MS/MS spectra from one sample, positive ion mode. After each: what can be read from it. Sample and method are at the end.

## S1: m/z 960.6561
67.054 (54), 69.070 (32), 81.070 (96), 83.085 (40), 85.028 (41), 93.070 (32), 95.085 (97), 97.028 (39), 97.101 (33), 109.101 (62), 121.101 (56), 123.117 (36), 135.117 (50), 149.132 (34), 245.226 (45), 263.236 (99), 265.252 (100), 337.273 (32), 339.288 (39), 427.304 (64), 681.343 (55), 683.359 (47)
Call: Tentative composition C51H94NO15+. Estimated probability 0.59. tR 573 s.
Peak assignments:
67.054 C5H7+
69.070 C5H9+
81.070 C6H9+
83.085 C6H11+
85.028 C4H5O2+
93.070 C7H9+
95.085 C7H11+
97.028 C5H5O2+
97.101 C7H13+
109.101 C8H13+
121.101 C9H13+
123.117 C9H15+
135.117 C10H15+
149.132 C11H17+
245.226 C18H29+
263.236 C18H31O+
265.252 C18H33O+
337.273 C21H37O3+
339.288 C21H39O3+
427.304 C24H43O6+

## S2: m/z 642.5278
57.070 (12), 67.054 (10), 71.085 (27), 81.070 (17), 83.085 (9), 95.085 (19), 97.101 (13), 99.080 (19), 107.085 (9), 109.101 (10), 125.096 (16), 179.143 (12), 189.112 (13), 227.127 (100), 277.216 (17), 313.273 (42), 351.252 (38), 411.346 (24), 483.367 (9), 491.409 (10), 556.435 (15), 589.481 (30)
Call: C37H72NO7+; most likely C37H68O7 as [M+NH4]+. No structure assigned. Estimated probability 0.81. tR 574 s.
Peak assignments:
57.070 C4H9+
67.054 C5H7+
71.085 C5H11+
81.070 C6H9+
83.085 C6H11+
95.085 C7H11+
97.101 C7H13+
99.080 C6H11O+
107.085 C8H11+
109.101 C8H13+
125.096 C8H13O+
179.143 C12H19O+
189.112 C9H17O4+
227.127 C12H19O4+
277.216 C18H29O2+
313.273 C19H37O3+
351.252 C21H35O4+
411.346 C25H47O4+
483.367 C28H51O6+
589.481 C37H65O5+ (loss of 2 H2O + NH3)

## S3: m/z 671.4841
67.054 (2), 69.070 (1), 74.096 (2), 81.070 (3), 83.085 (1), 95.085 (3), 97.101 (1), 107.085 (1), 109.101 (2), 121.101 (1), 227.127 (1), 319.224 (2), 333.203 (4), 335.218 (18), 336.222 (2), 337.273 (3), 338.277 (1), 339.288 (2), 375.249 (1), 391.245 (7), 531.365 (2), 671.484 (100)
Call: Tentative composition C39H68NaO7+. tR 574 s.
Peak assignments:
67.054 C5H7+
69.070 C5H9+
81.070 C6H9+
83.085 C6H11+
95.085 C7H11+
97.101 C7H13+
107.085 C8H11+
109.101 C8H13+
121.101 C9H13+
227.127 C12H19O4+
319.224 C18H32NaO3+
333.203 C18H30NaO4+
335.218 C18H32NaO4+
337.273 C21H37O3+
339.288 C21H39O3+
375.249 C21H36NaO4+
391.245 C21H36NaO5+
531.365 C30H52NaO6+
671.484 C39H68NaO7+ (precursor)

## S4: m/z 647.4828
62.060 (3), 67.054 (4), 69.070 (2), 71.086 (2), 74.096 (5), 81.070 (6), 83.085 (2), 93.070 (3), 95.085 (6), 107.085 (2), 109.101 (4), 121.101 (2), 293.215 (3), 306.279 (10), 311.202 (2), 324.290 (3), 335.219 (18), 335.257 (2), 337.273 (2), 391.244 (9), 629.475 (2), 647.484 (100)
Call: C37H68NaO7+; most likely C37H68O7 as [M+Na]+. No structure assigned. This ion alone may not settle the call. Estimated probability 0.73. tR 575 s.
Peak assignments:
67.054 C5H7+
69.070 C5H9+
71.086 C5H11+
81.070 C6H9+
83.085 C6H11+
93.070 C7H9+
95.085 C7H11+
107.085 C8H11+
109.101 C8H13+
121.101 C9H13+
335.219 C18H32NaO4+
335.257 C21H35O3+
337.273 C21H37O3+
391.244 C21H36NaO5+
629.475 C37H66NaO6+ (loss of H2O)
647.484 C37H68NaO7+ (precursor)

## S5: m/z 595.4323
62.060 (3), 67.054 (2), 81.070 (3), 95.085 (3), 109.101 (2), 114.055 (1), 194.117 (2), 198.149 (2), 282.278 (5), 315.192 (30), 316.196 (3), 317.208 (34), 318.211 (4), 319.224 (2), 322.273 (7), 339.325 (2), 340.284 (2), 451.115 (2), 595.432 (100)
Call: Tentative composition C36H60NaO5+. Estimated probability 0.64. tR 575 s.
Peak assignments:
67.054 C5H7+
81.070 C6H9+
95.085 C7H11+
109.101 C8H13+
315.192 C18H28NaO3+
317.208 C18H30NaO3+
319.224 C18H32NaO3+
339.325 C22H43O2+
595.432 C36H60NaO5+ (precursor)

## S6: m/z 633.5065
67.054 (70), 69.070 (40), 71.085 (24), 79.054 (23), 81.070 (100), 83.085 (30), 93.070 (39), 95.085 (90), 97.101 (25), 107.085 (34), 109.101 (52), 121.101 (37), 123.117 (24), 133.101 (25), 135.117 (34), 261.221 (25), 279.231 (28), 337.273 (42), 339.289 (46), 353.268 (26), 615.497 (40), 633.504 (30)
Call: Tentative composition C39H69O6+. tR 575 s.
Peak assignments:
67.054 C5H7+
69.070 C5H9+
71.085 C5H11+
79.054 C6H7+
81.070 C6H9+
83.085 C6H11+
93.070 C7H9+
95.085 C7H11+
97.101 C7H13+
107.085 C8H11+
109.101 C8H13+
121.101 C9H13+
123.117 C9H15+
133.101 C10H13+
135.117 C10H15+
261.221 C18H29O+
279.231 C18H31O2+
337.273 C21H37O3+
339.289 C21H39O3+
353.268 C21H37O4+
615.497 C39H67O5+ (loss of H2O)
633.504 C39H69O6+ (precursor)

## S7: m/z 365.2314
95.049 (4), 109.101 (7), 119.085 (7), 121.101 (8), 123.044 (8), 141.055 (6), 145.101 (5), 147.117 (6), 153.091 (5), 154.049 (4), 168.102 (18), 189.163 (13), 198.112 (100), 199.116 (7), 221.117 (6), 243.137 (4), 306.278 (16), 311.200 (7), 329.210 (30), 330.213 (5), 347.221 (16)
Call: C21H33O5+; most likely C21H32O5 as [M+H]+. No structure assigned. Some main peaks are unassigned, so the spectrum may be mixed. tR 575 s.

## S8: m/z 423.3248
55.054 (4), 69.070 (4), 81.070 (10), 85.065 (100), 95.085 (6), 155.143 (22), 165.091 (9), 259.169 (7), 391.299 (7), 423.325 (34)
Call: Tentative composition C29H43O2+. Estimated probability 0.72. tR 576 s.
Peak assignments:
55.054 C4H7+
69.070 C5H9+
81.070 C6H9+
85.065 C5H9O+
95.085 C7H11+
155.143 C10H19O+
165.091 C10H13O2+
259.169 C17H23O2+
391.299 C28H39O+ (loss of CH4O)
423.325 C29H43O2+ (precursor)

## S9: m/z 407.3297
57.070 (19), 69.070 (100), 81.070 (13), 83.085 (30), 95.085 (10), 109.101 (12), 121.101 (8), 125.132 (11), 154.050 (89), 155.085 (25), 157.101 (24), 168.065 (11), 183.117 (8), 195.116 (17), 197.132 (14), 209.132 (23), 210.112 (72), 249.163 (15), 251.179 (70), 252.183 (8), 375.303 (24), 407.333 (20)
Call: Tentative composition C29H43O+. Estimated probability 0.59. tR 576 s.
Ranked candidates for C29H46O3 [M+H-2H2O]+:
COC1C=C2C(=CCC3(C)C2CCC3C(C)C=CC(C)C(C)C)C2(C)CCC(O)CC12O, p=0.17
other, p=0.83
Peak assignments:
57.070 C4H9+
69.070 C5H9+
81.070 C6H9+
83.085 C6H11+
95.085 C7H11+
109.101 C8H13+
121.101 C9H13+
125.132 C9H17+
155.085 C12H11+
157.101 C12H13+
183.117 C14H15+
195.116 C15H15+
197.132 C15H17+
209.132 C16H17+
249.163 C19H21+
251.179 C19H23+
375.303 C28H39+ (loss of CH4O)
407.333 C29H43O+ (precursor)

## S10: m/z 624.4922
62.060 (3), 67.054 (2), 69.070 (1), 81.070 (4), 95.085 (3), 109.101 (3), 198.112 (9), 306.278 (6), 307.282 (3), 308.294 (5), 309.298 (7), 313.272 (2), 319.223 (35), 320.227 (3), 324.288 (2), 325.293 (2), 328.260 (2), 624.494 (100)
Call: Tentative composition C38H67NNaO4+. This ion alone may not settle the call. Estimated probability 0.68. tR 577 s.
Peak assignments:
62.060 C2H8NO+
67.054 C5H7+
69.070 C5H9+
81.070 C6H9+
95.085 C7H11+
109.101 C8H13+
198.112 C10H16NO3+
306.278 C20H36NO+
308.294 C20H38NO+
313.272 C19H37O3+
319.223 C18H32NaO3+
324.288 C20H38NO2+
328.260 C20H35NNaO+
624.494 C38H67NNaO4+ (precursor)

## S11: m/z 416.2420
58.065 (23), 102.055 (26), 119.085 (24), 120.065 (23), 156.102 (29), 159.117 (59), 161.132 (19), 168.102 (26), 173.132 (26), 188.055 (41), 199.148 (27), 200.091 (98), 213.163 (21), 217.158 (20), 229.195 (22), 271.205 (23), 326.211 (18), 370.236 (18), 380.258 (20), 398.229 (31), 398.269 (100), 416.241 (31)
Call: C24H34NO5+; most likely C24H33NO5 as [M+H]+. No structure assigned. Estimated probability 0.94. tR 577 s.
Peak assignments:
58.065 C3H8N+
102.055 C4H8NO2+
119.085 C9H11+
120.065 C4H10NO3+
156.102 C8H14NO2+
159.117 C12H15+
161.132 C12H17+
168.102 C9H14NO2+
173.132 C13H17+
188.055 C7H10NO5+
199.148 C15H19+
200.091 C9H14NO4+
213.163 C16H21+
217.158 C15H21O+
229.195 C17H25+
271.205 C19H27O+
326.211 C21H28NO2+ (loss of C3H6O3)
370.236 C23H32NO3+ (loss of CH2O2)
416.241 C24H34NO5+ (precursor)

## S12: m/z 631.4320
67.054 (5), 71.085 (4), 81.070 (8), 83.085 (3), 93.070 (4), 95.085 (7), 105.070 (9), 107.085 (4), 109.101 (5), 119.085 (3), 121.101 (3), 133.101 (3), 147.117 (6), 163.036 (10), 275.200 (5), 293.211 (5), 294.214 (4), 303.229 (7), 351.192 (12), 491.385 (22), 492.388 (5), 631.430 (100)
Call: C39H60NaO5+; most likely C39H60O5 as [M+Na]+. No structure assigned. Estimated probability 0.75. tR 577 s.
Peak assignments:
67.054 C5H7+
71.085 C5H11+
81.070 C6H9+
83.085 C6H11+
93.070 C7H9+
95.085 C7H11+
105.070 C8H9+
107.085 C8H11+
109.101 C8H13+
119.085 C9H11+
121.101 C9H13+
133.101 C10H13+
147.117 C11H15+
163.036 C7H8NaO3+
275.200 C18H27O2+
293.211 C18H29O3+
303.229 C18H32NaO2+
351.192 C21H28NaO3+
491.385 C32H52NaO2+
631.430 C39H60NaO5+ (precursor)

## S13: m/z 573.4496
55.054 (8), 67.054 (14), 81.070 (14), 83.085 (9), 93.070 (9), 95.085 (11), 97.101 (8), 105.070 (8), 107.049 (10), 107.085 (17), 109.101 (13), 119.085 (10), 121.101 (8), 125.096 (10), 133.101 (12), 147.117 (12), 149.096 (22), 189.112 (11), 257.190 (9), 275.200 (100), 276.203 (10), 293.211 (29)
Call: Tentative composition C36H61O5+. This ion alone may not settle the call. Estimated probability 0.75. tR 577 s.
Peak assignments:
55.054 C4H7+
67.054 C5H7+
81.070 C6H9+
83.085 C6H11+
93.070 C7H9+
95.085 C7H11+
97.101 C7H13+
105.070 C8H9+
107.049 C7H7O+
107.085 C8H11+
109.101 C8H13+
119.085 C9H11+
121.101 C9H13+
125.096 C8H13O+
133.101 C10H13+
147.117 C11H15+
149.096 C10H13O+
189.112 C9H17O4+
257.190 C18H25O+
275.200 C18H27O2+
293.211 C18H29O3+

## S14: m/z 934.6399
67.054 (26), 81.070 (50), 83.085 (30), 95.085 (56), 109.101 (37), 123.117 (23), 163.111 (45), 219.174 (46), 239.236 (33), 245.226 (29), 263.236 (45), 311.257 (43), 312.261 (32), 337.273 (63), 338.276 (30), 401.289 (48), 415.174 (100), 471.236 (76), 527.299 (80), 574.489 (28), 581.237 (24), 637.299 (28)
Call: [M+NH4]+ of C56H84O10, probably CC(C)(C)c1cc(CCC(=O)OCC(CO)(COC(=O)CCc2cc(C(C)(C)C)c(O)c(C(C)(C)C)c2)COC(=O)CCc2cc(C(C)(C)C)c(O)c(C(C)(C)C)c2)cc(C(C)(C)C)c1O. A better scan would help confirm this. Estimated probability 0.70. tR 577 s.
Ranked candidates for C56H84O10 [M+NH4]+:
CC(C)(C)c1cc(CCC(=O)OCC(CO)(COC(=O)CCc2cc(C(C)(C)C)c(O)c(C(C)(C)C)c2)COC(=O)CCc2cc(C(C)(C)C)c(O)c(C(C)(C)C)c2)cc(C(C)(C)C)c1O, p=0.70
other, p=0.30
Peak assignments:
67.054 C5H7+
81.070 C6H9+
83.085 C6H11+
95.085 C7H11+
109.101 C8H13+
123.117 C9H15+
163.111 C11H15O+
219.174 C15H23O+
239.236 C16H31O+
245.226 C18H29+
263.236 C18H31O+
311.257 C19H35O3+
337.273 C21H37O3+
401.289 C22H41O6+
415.174 C23H27O7+
471.236 C27H35O7+
527.299 C31H43O7+
581.237 C32H37O10+
637.299 C36H45O10+

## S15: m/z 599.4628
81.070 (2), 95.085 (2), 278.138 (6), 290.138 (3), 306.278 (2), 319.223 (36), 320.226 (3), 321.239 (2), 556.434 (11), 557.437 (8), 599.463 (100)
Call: Tentative composition C36H64NaO5+. tR 578 s.
Peak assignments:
81.070 C6H9+
95.085 C7H11+
319.223 C18H32NaO3+
321.239 C18H34NaO3+
599.463 C36H64NaO5+ (precursor)

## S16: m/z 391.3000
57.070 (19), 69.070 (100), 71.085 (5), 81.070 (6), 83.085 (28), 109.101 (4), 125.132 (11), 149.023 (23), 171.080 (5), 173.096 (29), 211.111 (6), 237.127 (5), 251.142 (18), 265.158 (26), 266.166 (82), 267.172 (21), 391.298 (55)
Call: Small ions: 125.132 C9H17+, 83.085 C6H11+, 81.070 C6H9+, 71.085 C5H11+, 69.070 C5H9+, 57.070 C4H9+. Formula candidates: C28H39O+, score 0.29. tR 579 s.

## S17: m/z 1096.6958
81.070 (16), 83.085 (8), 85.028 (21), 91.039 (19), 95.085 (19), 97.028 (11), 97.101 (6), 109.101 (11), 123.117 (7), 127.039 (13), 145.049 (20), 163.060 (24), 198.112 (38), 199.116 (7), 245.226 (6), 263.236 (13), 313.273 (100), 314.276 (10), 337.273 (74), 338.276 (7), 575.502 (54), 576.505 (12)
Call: Small ions: 163.060 C6H11O5+, 145.049 C6H9O4+, 127.039 C6H7O3+, 123.117 C9H15+, 109.101 C8H13+, 97.101 C7H13+, 97.028 C5H5O2+, 95.085 C7H11+, 91.039 C3H7O3+, 85.028 C4H5O2+, 83.085 C6H11+, 81.070 C6H9+. Commonly read as 163.060 (hexose oxonium), though other structures fit. tR 580 s.

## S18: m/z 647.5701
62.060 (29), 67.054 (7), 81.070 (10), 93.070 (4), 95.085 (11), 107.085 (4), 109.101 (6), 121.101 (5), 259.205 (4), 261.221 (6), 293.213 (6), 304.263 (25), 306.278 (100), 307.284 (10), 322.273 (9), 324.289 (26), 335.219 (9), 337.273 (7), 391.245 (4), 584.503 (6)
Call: Tentative composition C40H75N2O4+. This ion alone may not settle the call. Estimated probability 0.57. tR 581 s.
Peak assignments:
62.060 C2H8NO+
67.054 C5H7+
81.070 C6H9+
93.070 C7H9+
95.085 C7H11+
107.085 C8H11+
109.101 C8H13+
121.101 C9H13+
259.205 C18H27O+
261.221 C18H29O+
304.263 C20H34NO+
306.278 C20H36NO+
322.273 C20H36NO2+
324.289 C20H38NO2+
337.273 C21H37O3+
584.503 C38H66NO3+ (loss of C2H9NO)

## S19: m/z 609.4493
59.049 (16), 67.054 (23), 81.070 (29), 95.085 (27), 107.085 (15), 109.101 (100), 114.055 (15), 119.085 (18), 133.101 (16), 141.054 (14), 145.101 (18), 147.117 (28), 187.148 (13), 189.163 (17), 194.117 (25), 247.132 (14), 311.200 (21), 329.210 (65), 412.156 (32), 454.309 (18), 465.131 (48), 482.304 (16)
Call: C39H61O5+; most likely C39H60O5 as [M+H]+. No structure assigned. A better scan would help confirm this. Estimated probability 0.74. tR 581 s.
Peak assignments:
59.049 C3H7O+
67.054 C5H7+
81.070 C6H9+
95.085 C7H11+
107.085 C8H11+
109.101 C8H13+
119.085 C9H11+
133.101 C10H13+
141.054 C7H9O3+
145.101 C11H13+
147.117 C11H15+
187.148 C14H19+
189.163 C14H21+
247.132 C15H19O3+
311.200 C21H27O2+
329.210 C21H29O3+
482.304 C30H42O5+•

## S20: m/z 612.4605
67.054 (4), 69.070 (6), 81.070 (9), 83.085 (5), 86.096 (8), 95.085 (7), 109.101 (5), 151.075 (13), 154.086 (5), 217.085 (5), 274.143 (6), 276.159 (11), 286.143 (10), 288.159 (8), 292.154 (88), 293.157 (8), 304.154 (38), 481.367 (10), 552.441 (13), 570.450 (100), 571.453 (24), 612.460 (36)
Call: Losses from the precursor: C2H2O to 570.450, C2H4O2 to 552.441. Formula candidates: C38H62NO5+, score 0.74. Under C38H62NO5+: fragment formulas: 570.450 C36H60NO4+, 552.441 C36H58NO3+, 481.367 C32H49O3+, 304.154 C17H22NO4+, 292.154 C16H22NO4+, 288.159 C17H22NO3+, 286.143 C17H20NO3+, 276.159 C16H22NO3+, 274.143 C16H20NO3+, 217.085 C13H13O3+, 154.086 C8H12NO2+, 151.075 C9H11O2+, 109.101 C8H13+, 95.085 C7H11+, 83.085 C6H11+, 81.070 C6H9+, 69.070 C5H9+, 67.054 C5H7+. tR 581 s.

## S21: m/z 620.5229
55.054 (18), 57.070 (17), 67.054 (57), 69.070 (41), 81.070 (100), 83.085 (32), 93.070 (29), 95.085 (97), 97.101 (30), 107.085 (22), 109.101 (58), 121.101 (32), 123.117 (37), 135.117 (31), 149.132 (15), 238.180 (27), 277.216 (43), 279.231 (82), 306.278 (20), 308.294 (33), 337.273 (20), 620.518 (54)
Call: Formula candidates: C38H70NO5+, score 0.88. Under C38H70NO5+: main product ions: 337.273 C21H37O3+, 308.294 C20H38NO+, 306.278 C20H36NO+, 279.231 C18H31O2+, 277.216 C18H29O2+, 238.180 C14H24NO2+, 149.132 C11H17+, 135.117 C10H15+, 123.117 C9H15+, 121.101 C9H13+, 109.101 C8H13+, 107.085 C8H11+, 97.101 C7H13+, 95.085 C7H11+, 93.070 C7H9+, 83.085 C6H11+, 81.070 C6H9+, 69.070 C5H9+, 67.054 C5H7+, 57.070 C4H9+, 55.054 C4H7+. tR 582 s.

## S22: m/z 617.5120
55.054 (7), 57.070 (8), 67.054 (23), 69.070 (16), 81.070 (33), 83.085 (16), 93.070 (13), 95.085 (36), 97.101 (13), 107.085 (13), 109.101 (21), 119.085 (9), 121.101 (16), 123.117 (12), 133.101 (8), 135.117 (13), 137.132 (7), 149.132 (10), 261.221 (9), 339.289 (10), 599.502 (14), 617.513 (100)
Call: Tentative composition C39H69O5+. Estimated probability 0.70. tR 583 s.
Peak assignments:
55.054 C4H7+
57.070 C4H9+
67.054 C5H7+
69.070 C5H9+
81.070 C6H9+
83.085 C6H11+
93.070 C7H9+
95.085 C7H11+
97.101 C7H13+
107.085 C8H11+
109.101 C8H13+
119.085 C9H11+
121.101 C9H13+
123.117 C9H15+
133.101 C10H13+
135.117 C10H15+
137.132 C10H17+
149.132 C11H17+
261.221 C18H29O+
339.289 C21H39O3+
599.502 C39H67O4+ (loss of H2O)
617.513 C39H69O5+ (precursor)

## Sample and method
Sample origin: Alternaria
Instrument: Q Exactive
Method: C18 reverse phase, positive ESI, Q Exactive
Extract: ethyl acetate
Time: 3 weeks
Material: fungal culture extract
Dataset: Chemical and Genetic Fungal Diversity
MassIVE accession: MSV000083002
